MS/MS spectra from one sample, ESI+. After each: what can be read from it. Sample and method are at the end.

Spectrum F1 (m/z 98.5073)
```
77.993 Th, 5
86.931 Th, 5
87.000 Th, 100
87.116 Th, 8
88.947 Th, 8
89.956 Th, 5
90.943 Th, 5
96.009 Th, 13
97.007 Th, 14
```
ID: Not annotated. RT = 7.6 min

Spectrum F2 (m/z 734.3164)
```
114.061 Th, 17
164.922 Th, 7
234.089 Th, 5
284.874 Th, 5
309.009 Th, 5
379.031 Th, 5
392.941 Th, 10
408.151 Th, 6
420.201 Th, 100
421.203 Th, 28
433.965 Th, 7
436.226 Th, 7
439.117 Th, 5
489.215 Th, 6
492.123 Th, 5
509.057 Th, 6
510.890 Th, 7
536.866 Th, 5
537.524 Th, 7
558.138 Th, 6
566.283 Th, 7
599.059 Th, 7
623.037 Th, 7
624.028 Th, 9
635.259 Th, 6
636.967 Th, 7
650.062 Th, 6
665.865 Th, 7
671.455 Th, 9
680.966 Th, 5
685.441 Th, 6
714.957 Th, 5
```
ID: Ranked ion formulas (unconfirmed): C40H48NO12+ (score 0.20, explains 43%). RT = 2.1 min

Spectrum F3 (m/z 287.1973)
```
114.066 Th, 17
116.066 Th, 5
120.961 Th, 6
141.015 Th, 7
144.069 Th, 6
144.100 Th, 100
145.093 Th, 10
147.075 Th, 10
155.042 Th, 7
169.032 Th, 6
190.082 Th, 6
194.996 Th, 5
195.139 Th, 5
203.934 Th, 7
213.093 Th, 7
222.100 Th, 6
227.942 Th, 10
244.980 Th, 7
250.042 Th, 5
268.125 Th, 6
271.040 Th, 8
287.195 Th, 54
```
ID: The ion at 144.100 would be the monomer if this is a proton-bound dimer. Ranked ion formulas (unconfirmed): C14H27N2O4+ (score 0.09, explains 36%). RT = 0.3 min

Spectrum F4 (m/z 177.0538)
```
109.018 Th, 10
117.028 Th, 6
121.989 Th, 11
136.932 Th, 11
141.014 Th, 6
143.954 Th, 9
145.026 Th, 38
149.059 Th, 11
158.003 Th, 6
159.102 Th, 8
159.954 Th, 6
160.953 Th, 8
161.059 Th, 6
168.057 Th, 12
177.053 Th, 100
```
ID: C10H9O3+; most likely C10H8O3 as [M+H]+. No structure assigned. RT = 2.4 min

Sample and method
Species: Homo sapiens
Mass spectrometer: maXis
Clinical group: healthy
Material: urine
Title: DrugMetabolism
Tags: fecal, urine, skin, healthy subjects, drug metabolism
